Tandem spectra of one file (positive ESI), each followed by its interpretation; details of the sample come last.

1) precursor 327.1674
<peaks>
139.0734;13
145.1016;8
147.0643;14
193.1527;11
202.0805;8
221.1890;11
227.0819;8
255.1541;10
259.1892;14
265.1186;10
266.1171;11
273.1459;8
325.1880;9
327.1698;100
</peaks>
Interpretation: Tentative composition C17H24N2NaO3+. Another ion of the same compound would help confirm this. It comes off at 3.2 min.

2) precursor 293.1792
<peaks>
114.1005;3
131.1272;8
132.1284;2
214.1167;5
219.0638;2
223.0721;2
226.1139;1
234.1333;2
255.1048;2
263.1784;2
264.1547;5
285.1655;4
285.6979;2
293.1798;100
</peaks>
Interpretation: Losses from the precursor: C6H10O5 to 131.1272. Low-mass fragments fit 131.1272 C5H15N4+, 114.1005 C5H12N3+. It comes off at 2.4 min.

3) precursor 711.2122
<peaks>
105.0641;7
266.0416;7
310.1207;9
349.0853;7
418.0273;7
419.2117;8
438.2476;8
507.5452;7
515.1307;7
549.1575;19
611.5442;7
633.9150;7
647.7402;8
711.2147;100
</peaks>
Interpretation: Losses from the precursor: C6H10O5 to 549.1575. Low-mass fragments fit 105.0641 C3H9N2O2+. It comes off at 2.5 min.

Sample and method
Organism: Homo sapiens
MS platform: maXis
Sample: clinical group: healthy; material: feces
Data set: DrugMetabolism
Tags: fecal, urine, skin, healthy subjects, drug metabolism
